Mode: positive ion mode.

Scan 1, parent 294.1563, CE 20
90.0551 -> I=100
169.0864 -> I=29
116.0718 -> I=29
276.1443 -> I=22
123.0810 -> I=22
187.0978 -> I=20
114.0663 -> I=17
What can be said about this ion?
Tentative composition C12H24NO7+. Observed at 594 s.

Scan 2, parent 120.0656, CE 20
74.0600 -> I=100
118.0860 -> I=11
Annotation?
The ion is C4H10NO3+. Observed at 594 s.
Candidates for C4H9NO3 [M+H]+, with the chance of each: alpha-Methylserine, CC(N)(CO)C(=O)O 0.10 | 2,3-dihydroxy-2-methylpropanamide, CC(O)(CO)C(N)=O 0.06 | ethyl 2-amino-2-hydroxyacetate, CCOC(=O)C(N)O 0.06 | O-methylserine, COCC(N)C(=O)O 0.05 | other 0.73

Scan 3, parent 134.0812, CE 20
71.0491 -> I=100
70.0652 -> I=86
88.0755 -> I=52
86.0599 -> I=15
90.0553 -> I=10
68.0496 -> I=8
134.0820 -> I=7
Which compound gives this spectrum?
Likely NC(CCCO)C(=O)O (C5H11NO3, [M+H]+). Likely class: Carboxylic acids and derivatives. Observed at 595 s.
Candidates for C5H11NO3 [M+H]+, with the chance of each: NC(CCCO)C(=O)O 0.74 | other 0.26

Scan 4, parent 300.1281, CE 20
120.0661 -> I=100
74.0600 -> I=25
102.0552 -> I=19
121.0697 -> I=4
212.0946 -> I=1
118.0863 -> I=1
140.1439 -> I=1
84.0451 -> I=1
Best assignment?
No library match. Ranked ion formulas (unconfirmed): C10H22NO9+ (88% of fragment height); C14H22NO4S+ (100% of fragment height). Mass differences fit C6H12O6 to 120.0661. By mass alone: 102.0552 C4H8NO2+, 74.0600 C3H8NO+. Observed at 596 s.

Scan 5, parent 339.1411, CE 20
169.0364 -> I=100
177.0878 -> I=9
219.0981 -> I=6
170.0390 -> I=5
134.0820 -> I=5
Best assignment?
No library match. Ranked ion formulas (unconfirmed): C13H27N2O4S2+ (100% of fragment height). Observed at 596 s.

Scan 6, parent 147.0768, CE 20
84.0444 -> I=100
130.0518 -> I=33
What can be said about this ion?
C5H11N2O3+; most likely C5H10N2O3 as [M+H]+. No structure assigned. Observed at 601 s.
Candidates for C5H10N2O3 [M+H]+, with the chance of each: Glutamine, NC(=O)CCC(N)C(=O)O 0.44 | other 0.56

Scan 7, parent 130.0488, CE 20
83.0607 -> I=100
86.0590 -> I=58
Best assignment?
The ion is C5H8NO3+. This scan alone may not settle the call. Some main peaks are unassigned, so the spectrum may be mixed. Observed at 601 s.

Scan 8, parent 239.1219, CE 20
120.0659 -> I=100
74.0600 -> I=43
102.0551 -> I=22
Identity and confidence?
The ion is C8H19N2O6+. Observed at 602 s.

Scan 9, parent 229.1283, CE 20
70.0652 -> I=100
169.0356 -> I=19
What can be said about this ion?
[M+H]+ of C9H16N4O3; a weak lead is CC1NC(=NCCCC(N)C(=O)O)N=C1O or something close to it. This scan alone may not settle the call. Observed at 602 s.
Candidates for C9H16N4O3 [M+H]+, with the chance of each: CC1NC(=NCCCC(N)C(=O)O)N=C1O 0.41 | CC1N=C(NC(CCCN)C(=O)O)NC1=O 0.03 | other 0.56

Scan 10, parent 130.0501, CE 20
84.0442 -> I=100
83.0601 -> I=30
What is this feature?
C5H8NO3+; most likely C5H7NO3 as [M+H]+. No structure assigned. Observed at 604 s.
Candidates, with the chance of each: Pyroglutamic acid, O=C1CCC(C(=O)O)N1 as [M+H]+ 0.18 | 3,4-dihydro-2H-1,4-oxazine-3-carboxylic acid, O=C(O)C1COC=CN1 as [M+H]+ 0.06 | 4-hydroxy-2,3-dihydro-1H-pyrrole-2-carboxylic acid, O=C(O)C1CC(O)=CN1 as [M+H]+ 0.05 | glutamic acid, NC(CCC(=O)O)C(=O)O as [M+H-H2O]+ 0.05 | other 0.66

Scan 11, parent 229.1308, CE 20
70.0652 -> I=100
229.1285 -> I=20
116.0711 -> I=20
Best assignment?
Tentative composition C9H17N4O3+. Observed at 604 s.

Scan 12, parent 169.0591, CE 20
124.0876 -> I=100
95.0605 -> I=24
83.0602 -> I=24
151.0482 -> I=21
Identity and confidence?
The ion is C5H10N2NaO3+. This ion alone may not settle the call. Some main peaks are unassigned, so the spectrum may be mixed. Observed at 608 s.

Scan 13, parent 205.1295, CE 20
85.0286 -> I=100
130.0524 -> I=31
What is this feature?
Tentative composition C7H17N4O3+. This scan alone may not settle the call. Observed at 610 s.

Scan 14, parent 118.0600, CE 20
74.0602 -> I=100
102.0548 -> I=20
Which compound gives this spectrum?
Tentative composition C3H8N3O2+. The spectrum may be mixed. Observed at 610 s.

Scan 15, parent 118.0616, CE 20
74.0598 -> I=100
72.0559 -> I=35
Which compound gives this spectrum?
C3H8N3O2+; most likely C3H7N3O2 as [M+H]+. No structure assigned. Observed at 612 s.

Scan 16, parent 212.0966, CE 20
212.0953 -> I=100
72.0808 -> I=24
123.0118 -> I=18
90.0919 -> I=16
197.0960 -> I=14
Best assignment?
Tentative composition C7H18NO4S+. Observed at 613 s.
Candidates for C7H17NO4S [M+H]+, with the chance of each: C[N+](C)(CCO)CCCS(=O)(=O)[O-] 0.45 | other 0.55

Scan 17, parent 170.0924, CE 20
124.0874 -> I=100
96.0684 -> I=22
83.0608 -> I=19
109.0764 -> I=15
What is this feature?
Likely 1-Methyl-L-histidine, Cn1cnc(CC(N)C(=O)O)c1 (C7H11N3O2, [M+H]+). Likely class: Carboxylic acids and derivatives. Observed at 613 s.
Candidates for C7H11N3O2 [M+H]+, with the chance of each: 1-Methyl-L-histidine, Cn1cnc(CC(N)C(=O)O)c1 0.73 | 3-methylhistidine, Cn1cncc1CC(N)C(=O)O 0.04 | 2-amino-3-(2-methyl-1H-imidazol-5-yl)propanoic acid, Cc1ncc(CC(N)C(=O)O)[nH]1 0.03 | other 0.20

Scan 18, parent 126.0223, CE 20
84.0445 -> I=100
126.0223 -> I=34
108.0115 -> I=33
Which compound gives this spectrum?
Tentative composition C2H8NO3S+. Some main peaks are unassigned, so the spectrum may be mixed. Observed at 620 s.

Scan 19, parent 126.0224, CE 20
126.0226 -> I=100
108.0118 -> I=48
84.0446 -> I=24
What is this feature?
Tentative composition C2H8NO3S+. Observed at 622 s.
Candidates for C2H7NO3S [M+H]+, with the chance of each: Taurine, NCCS(=O)(=O)O 0.21 | other 0.79

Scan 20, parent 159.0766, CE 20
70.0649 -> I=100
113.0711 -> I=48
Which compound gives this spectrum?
C6H11N2O3+; most likely C6H10N2O3 as [M+H]+. No structure assigned. Likely class: Carboxylic acids and derivatives. Observed at 624 s.
Candidates for C6H10N2O3 [M+H]+, with the chance of each: 6-methyl-2-oxo-1,3-diazinane-4-carboxylic acid, CC1CC(C(=O)O)NC(=O)N1 0.06 | 2-oxo-1,3-diazepane-4-carboxylic acid, O=C1NCCCC(C(=O)O)N1 0.04 | other 0.90

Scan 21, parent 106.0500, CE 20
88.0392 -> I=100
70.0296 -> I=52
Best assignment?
Likely SERINE, NC(CO)C(=O)O (C3H7NO3, [M+H]+). Observed at 632 s.
Candidates for C3H7NO3 [M+H]+, with the chance of each: SERINE, NC(CO)C(=O)O 0.75 | other 0.25

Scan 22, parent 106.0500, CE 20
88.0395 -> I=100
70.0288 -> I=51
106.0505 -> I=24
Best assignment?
Likely SERINE, NC(CO)C(=O)O (C3H7NO3, [M+H]+). Observed at 634 s.
Candidates for C3H7NO3 [M+H]+, with the chance of each: SERINE, NC(CO)C(=O)O 0.75 | other 0.25

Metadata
Organism: Homo sapiens
Mass spectrometer: Bruker Impact II QqTOF
Material: serum
Method: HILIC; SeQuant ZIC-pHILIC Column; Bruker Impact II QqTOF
Clinical group: compensated NAFLD-related cirrhosis
Sample: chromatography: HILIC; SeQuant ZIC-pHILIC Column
Data set: Cirrhosis-related metabolomics study
